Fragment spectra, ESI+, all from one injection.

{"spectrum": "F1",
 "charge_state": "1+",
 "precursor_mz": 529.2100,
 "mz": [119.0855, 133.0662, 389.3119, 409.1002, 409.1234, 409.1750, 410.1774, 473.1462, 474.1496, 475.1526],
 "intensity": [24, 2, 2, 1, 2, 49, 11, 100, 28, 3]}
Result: Losses from the precursor: C4H8 to 473.1462. Fragments with one fitting formula: 119.0855 C9H11+. It comes off at 5.7 min.

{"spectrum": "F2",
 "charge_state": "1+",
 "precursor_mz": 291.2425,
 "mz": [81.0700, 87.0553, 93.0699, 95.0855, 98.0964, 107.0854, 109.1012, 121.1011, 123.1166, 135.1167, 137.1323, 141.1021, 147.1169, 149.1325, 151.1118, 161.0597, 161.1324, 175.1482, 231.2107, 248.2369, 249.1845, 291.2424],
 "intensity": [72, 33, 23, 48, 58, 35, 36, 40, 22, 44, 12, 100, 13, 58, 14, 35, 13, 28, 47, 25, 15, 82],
 "annotation": ["C6H9+", "C3H7N2O+", "C7H9+", "C7H11+", "C6H12N+", "C8H11+", "C8H13+", "", "", "", "C10H17+", "C7H13N2O+", "C11H15+", "C11H17+", "C10H15O+", "", "C12H17+", "C13H19+", "C17H27+", "C17H30N+", "", "precursor"]}
Result: Best ion formula, uncertain: C18H31N2O+. It comes off at 5.7 min.

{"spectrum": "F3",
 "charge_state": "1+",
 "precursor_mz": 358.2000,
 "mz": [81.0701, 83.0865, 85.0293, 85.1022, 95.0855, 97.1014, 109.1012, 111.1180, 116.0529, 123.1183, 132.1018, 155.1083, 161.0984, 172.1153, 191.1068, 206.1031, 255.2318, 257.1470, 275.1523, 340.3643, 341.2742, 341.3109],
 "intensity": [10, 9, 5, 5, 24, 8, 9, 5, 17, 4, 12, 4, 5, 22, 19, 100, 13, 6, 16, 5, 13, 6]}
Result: The ion is C21H28NO4+. A better scan would help confirm this. Some main peaks are unassigned, so the spectrum may be mixed. It comes off at 5.8 min.

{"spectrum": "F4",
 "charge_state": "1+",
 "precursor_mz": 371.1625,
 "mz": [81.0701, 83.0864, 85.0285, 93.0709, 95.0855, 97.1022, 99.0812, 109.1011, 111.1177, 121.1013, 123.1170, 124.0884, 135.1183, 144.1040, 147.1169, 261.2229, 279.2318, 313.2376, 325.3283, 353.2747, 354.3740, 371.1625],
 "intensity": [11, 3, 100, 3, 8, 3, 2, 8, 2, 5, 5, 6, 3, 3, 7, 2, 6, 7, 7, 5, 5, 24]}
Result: Fragments with one fitting formula: 147.1169 C11H15+, 109.1011 C8H13+, 95.0855 C7H11+, 85.0285 C4H5O2+, 81.0701 C6H9+. Formula candidates: C25H23O3+ (60% of fragment height). It comes off at 5.8 min.

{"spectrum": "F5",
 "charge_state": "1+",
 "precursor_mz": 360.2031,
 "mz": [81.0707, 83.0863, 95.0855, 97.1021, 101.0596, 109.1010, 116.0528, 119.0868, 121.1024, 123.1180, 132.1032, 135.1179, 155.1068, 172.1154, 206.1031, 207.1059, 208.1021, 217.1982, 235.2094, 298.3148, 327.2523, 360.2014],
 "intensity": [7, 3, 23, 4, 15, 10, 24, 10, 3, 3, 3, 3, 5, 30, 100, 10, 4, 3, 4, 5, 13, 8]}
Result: Fragments with one fitting formula: 155.1068 C9H15O2+, 109.1010 C8H13+, 95.0855 C7H11+, 81.0707 C6H9+. Formula candidates: C17H30NO7+ (48% of fragment height). It comes off at 5.9 min.

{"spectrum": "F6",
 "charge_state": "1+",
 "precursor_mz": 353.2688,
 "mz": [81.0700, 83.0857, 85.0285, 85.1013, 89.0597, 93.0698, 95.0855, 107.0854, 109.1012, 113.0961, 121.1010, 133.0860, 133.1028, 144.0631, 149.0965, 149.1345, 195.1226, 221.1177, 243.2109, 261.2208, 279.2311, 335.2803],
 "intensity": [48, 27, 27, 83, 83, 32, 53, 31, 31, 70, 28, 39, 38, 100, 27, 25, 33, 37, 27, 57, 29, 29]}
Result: Fragments with one fitting formula: 149.0965 C10H13O+, 133.0860 C6H13O3+, 109.1012 C8H13+, 107.0854 C8H11+, 95.0855 C7H11+, 93.0698 C7H9+, 89.0597 C4H9O2+, 85.1013 C6H13+, 85.0285 C4H5O2+, 83.0857 C6H11+, 81.0700 C6H9+. It comes off at 5.9 min.

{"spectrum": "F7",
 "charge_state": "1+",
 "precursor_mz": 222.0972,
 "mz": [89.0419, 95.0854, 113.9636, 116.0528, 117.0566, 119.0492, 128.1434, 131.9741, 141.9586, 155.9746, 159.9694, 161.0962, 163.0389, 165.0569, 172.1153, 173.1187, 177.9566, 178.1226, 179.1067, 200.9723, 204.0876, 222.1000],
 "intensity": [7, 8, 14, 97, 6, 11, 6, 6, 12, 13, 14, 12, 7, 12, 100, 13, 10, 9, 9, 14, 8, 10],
 "annotation": ["C4H9S+", "C7H11+", "", "C5H10NS+", "", "", "C8H18N+", "", "", "", "", "", "", "", "C9H18NS+", "", "", "", "", "", "C9H18NS2+", "precursor"]}
Result: Best ion formula, uncertain: C9H20NOS2+. This spectrum alone may not be enough to confirm it. It comes off at 6.0 min.
Ranked candidates for C9H19NOS2 [M+H]+: hydroxy N,N-dibutylcarbamodithioate, CCCCN(CCCC)C(=S)SO: 0.30; not listed: 0.70

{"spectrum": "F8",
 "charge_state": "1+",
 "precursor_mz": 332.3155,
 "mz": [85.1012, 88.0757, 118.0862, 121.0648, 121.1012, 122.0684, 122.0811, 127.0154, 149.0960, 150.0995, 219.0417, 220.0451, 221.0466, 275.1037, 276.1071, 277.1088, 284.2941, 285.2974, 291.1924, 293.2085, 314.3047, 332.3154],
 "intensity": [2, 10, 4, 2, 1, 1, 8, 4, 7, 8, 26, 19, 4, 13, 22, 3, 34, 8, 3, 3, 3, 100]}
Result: Best ion formula, uncertain: C19H42NO3+. It comes off at 6.0 min.

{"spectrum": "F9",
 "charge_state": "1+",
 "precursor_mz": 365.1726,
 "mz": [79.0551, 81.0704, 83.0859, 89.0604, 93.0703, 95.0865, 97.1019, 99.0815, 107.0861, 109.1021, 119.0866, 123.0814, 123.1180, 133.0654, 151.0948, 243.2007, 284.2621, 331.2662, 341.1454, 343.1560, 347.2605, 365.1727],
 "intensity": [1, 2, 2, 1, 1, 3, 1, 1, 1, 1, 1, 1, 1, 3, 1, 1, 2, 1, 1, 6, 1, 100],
 "annotation": ["C6H7+", "C6H9+", "C6H11+", "", "C7H9+", "C7H11+", "C7H13+", "", "C8H11+", "C8H13+", "", "C8H11O+", "", "C9H9O+", "", "", "", "", "", "", "", "precursor"]}
Result: Best ion formula, uncertain: C21H26NaO4+. A better scan would help confirm this. It comes off at 6.0 min.

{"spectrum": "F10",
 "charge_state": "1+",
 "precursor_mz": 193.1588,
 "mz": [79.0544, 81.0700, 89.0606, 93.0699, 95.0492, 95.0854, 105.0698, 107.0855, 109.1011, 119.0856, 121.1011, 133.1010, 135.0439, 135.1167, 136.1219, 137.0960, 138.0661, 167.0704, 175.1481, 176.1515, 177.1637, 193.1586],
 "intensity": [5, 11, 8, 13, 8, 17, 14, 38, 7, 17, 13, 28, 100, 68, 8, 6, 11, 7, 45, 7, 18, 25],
 "annotation": ["C6H7+", "C6H9+", "", "C7H9+", "C6H7O+", "C7H11+", "C8H9+", "C8H11+", "C8H13+", "C9H11+", "", "C10H13+", "", "", "", "C9H13O+", "", "", "C13H19+", "", "", "precursor"]}
Result: Ion C13H21O+, likely [M+H]+ of C13H20O; structure open. It comes off at 6.0 min.

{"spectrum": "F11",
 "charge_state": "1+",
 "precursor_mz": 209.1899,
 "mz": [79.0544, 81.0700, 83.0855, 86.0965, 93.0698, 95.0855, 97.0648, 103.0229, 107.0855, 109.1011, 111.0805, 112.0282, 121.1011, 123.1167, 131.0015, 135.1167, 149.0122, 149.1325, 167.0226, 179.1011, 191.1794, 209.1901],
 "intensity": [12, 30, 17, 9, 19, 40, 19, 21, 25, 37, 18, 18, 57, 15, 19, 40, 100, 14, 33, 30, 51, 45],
 "annotation": ["C6H7+", "C6H9+", "C6H11+", "", "C7H9+", "C7H11+", "C6H9O+", "", "C8H11+", "C8H13+", "C7H11O+", "", "", "", "", "", "", "C11H17+", "", "", "C14H23+", "precursor"]}
Result: Ion C14H25O+, likely [M+H]+ of C14H24O; structure open. It comes off at 6.1 min.

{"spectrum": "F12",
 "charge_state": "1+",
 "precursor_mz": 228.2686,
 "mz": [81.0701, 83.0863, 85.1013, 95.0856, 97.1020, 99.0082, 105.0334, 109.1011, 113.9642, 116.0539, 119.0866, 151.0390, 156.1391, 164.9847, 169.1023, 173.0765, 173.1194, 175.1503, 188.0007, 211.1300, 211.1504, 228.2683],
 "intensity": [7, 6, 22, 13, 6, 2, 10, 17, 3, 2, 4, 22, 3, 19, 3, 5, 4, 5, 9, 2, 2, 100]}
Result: The ion is C15H34N+. It comes off at 6.1 min.

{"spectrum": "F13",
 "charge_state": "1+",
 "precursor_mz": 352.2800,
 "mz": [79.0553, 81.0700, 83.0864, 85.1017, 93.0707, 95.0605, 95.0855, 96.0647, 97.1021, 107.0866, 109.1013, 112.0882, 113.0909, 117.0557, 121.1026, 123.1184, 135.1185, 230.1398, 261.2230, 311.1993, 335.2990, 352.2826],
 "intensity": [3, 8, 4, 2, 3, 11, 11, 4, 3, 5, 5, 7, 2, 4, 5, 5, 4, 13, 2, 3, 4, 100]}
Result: Best ion formula, uncertain: C19H39NNaO3+. This ion alone may not settle the call. It comes off at 6.1 min.

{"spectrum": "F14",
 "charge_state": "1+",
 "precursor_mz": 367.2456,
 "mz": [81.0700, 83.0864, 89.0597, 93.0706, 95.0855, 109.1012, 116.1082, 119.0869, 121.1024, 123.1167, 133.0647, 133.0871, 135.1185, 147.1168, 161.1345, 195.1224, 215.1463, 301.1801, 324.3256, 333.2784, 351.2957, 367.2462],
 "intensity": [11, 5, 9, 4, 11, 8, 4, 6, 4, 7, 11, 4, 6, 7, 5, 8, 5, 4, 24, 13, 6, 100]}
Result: Fragments with one fitting formula: 147.1168 C11H15+, 109.1012 C8H13+, 95.0855 C7H11+, 93.0706 C7H9+, 89.0597 C4H9O2+, 83.0864 C6H11+, 81.0700 C6H9+. It comes off at 6.2 min.

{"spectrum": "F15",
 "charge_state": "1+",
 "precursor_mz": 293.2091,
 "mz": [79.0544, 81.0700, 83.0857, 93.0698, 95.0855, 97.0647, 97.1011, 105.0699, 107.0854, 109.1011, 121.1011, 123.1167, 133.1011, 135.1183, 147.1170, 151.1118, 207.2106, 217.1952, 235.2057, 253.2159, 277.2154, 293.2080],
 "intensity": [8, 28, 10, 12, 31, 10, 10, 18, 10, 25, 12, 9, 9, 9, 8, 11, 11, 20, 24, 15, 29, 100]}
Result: Fragments with one fitting formula: 133.1011 C10H13+, 109.1011 C8H13+, 107.0854 C8H11+, 97.1011 C7H13+, 95.0855 C7H11+, 93.0698 C7H9+, 83.0857 C6H11+, 81.0700 C6H9+, 79.0544 C6H7+. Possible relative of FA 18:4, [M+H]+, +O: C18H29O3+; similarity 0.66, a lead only. It comes off at 6.2 min.

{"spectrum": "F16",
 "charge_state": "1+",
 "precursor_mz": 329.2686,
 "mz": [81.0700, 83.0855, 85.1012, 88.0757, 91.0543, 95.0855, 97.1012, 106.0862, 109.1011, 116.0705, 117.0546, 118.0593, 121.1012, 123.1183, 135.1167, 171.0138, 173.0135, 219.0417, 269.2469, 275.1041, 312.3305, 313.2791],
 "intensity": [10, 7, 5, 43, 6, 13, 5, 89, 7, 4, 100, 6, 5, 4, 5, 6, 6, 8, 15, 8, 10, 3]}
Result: Best ion formula, uncertain: C19H37O4+. It comes off at 6.3 min.

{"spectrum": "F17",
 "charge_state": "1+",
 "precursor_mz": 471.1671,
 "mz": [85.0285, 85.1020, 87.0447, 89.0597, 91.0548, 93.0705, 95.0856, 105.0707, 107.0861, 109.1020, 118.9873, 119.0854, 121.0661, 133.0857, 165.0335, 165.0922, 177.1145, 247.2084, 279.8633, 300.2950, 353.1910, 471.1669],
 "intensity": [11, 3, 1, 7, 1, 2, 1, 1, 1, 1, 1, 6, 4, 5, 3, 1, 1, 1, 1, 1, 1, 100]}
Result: Fragments with one fitting formula: 119.0854 C9H11+, 109.1020 C8H13+, 107.0861 C8H11+, 105.0707 C8H9+, 95.0856 C7H11+, 93.0705 C7H9+, 91.0548 C7H7+, 89.0597 C4H9O2+, 87.0447 C4H7O2+, 85.1020 C6H13+, 85.0285 C4H5O2+. It comes off at 6.3 min.

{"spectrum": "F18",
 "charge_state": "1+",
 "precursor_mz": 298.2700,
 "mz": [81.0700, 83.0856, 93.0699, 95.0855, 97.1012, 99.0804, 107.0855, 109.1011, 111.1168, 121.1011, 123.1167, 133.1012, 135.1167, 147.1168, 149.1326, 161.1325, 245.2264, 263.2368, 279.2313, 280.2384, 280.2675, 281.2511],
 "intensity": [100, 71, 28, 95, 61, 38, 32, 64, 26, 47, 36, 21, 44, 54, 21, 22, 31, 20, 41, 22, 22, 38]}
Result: Fragments with one fitting formula: 97.1012 C7H13+, 95.0855 C7H11+, 93.0699 C7H9+, 83.0856 C6H11+, 81.0700 C6H9+. It comes off at 6.3 min.

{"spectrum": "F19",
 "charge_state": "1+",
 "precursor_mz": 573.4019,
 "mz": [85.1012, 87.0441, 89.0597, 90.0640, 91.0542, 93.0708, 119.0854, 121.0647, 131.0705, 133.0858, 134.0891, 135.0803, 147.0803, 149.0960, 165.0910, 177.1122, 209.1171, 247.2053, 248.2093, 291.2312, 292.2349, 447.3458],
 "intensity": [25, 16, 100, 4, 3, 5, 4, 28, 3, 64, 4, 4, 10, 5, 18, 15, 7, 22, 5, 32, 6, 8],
 "annotation": ["C6H13+", "C4H7O2+", "", "", "", "C7H9+", "", "C8H9O+", "", "", "", "", "C10H11O+", "C10H13O+", "C10H13O2+", "", "C12H17O3+", "C17H27O+", "", "C19H31O2+", "", "C28H47O4+"]}
Result: Tentatively CCCCCCCCCc1ccc(OCCOCCOCCOCCOCCOCCOCCOCCO)cc1 or a related isomer (C31H56O9, [M+H]+). Class: Phenol ethers. It comes off at 6.3 min.
Ranked candidates for C31H56O9 [M+H]+: CCCCCCCCCc1ccc(OCCOCCOCCOCCOCCOCCOCCOCCO)cc1: 0.25; CCCCCCC(C)(C)c1ccc(OCCOCCOCCOCCOCCOCCOCCOCCO)cc1: 0.06; CCC(C)CCC(CC)c1ccc(OCCOCCOCCOCCOCCOCCOCCOCCO)cc1: 0.03; not listed: 0.66

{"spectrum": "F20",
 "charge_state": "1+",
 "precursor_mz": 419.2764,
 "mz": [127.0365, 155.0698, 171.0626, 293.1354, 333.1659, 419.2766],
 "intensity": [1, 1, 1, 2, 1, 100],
 "annotation": ["C4H8NaO3+", "C8H11O3+", "C6H12NaO4+", "C14H22NaO5+", "C17H26NaO5+", "precursor"]}
Result: Best ion formula, uncertain: C23H40NaO5+. A better scan would help confirm this. It comes off at 6.5 min.
Ranked candidates for C23H40O5 [M+Na]+: Pimilprost, CCCCC(C)CC(O)C=CC1C(O)CC2CC(CCOCC(=O)OC)CC21: 0.30; not listed: 0.70

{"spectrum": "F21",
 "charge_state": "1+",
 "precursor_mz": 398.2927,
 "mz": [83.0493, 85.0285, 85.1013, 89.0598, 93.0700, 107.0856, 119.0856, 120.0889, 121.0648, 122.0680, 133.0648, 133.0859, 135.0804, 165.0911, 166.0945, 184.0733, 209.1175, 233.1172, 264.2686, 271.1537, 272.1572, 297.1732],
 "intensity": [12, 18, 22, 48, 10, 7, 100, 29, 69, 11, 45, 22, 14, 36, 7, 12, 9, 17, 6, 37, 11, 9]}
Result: Fragments with one fitting formula: 119.0856 C9H11+, 107.0856 C8H11+, 93.0700 C7H9+, 89.0598 C4H9O2+, 85.1013 C6H13+, 85.0285 C4H5O2+, 83.0493 C5H7O+. It comes off at 6.5 min.

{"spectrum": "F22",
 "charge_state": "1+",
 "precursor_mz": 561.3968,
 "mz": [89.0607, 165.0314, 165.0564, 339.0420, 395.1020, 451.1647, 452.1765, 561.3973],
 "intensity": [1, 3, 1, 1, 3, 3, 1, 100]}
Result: The ion is C28H58NaO9+. This ion alone may not settle the call. It comes off at 6.5 min.

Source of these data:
Organisms in the study include: Homo sapiens, Propionibacterium acnes
Mass spectrometer: Q Exactive
Preparation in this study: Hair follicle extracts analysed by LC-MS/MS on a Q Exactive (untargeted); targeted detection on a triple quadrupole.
Project: hair follicles propimycin detection
